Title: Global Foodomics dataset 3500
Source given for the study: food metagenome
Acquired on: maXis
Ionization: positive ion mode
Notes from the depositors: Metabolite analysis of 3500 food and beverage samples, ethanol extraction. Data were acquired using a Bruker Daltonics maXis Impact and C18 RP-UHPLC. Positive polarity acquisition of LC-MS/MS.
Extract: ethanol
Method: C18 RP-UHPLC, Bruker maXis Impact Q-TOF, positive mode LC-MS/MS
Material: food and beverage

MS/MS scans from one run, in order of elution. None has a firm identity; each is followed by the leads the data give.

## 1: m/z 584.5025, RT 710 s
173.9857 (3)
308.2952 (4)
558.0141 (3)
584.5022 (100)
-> Ion formula probably C36H67NNaO3+. This ion alone may not settle the call.

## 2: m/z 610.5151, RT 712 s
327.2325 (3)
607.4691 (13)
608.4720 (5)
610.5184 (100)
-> Ion formula C38H69NNaO3+; adduct and structure open. This ion alone may not settle the call.

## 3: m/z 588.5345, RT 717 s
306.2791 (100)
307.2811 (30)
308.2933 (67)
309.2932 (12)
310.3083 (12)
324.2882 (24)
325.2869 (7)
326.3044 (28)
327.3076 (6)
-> Likely formula C38H69NO3 ([M+H]+, ion C38H70NO3+). Confidence 0.84.
Candidates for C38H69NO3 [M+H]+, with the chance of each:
CCCCCC=CCC=CCCCCCCCC(=O)NCCOC(=O)CCCCCCCC=CCCCCCCCC (in silico), p=14%
none of these, p=86%

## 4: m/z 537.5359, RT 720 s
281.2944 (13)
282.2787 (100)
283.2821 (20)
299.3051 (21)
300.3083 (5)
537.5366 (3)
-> Tentatively N-[2-(hexadecanoylamino)ethyl]hexadecanamide, CCCCCCCCCCCCCCCC(=O)NCCNC(=O)CCCCCCCCCCCCCCC or a related isomer (C34H68N2O2, [M+H]+). Confidence 0.68.
Candidates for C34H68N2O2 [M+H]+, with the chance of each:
N-[2-(hexadecanoylamino)ethyl]hexadecanamide, CCCCCCCCCCCCCCCC(=O)NCCNC(=O)CCCCCCCCCCCCCCC, p=68%
none of these, p=32%

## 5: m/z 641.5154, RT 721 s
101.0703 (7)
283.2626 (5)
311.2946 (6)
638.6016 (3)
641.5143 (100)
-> Ion formula probably C39H70NaO5+. This scan alone may not settle the call. Confidence 0.65.

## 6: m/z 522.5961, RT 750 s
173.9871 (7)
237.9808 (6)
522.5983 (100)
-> Ion formula C36H76N+; adduct and structure open. This scan alone may not settle the call.

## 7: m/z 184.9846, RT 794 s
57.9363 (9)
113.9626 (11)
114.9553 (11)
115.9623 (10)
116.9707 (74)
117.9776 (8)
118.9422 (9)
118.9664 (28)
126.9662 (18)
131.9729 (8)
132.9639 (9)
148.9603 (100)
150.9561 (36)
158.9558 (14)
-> Likely inorganic or metal-containing ion. Confidence 0.80.

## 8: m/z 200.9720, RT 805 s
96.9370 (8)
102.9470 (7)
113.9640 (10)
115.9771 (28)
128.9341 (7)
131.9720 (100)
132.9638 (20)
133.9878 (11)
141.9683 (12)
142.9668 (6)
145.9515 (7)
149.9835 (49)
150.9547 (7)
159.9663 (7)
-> Likely inorganic or metal-containing ion. Confidence 0.80.

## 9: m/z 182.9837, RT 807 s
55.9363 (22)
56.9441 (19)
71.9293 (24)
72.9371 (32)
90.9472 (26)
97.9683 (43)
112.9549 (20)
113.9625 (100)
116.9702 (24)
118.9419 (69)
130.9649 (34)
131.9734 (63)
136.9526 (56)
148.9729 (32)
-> Likely inorganic or metal-containing ion. Confidence 0.80.
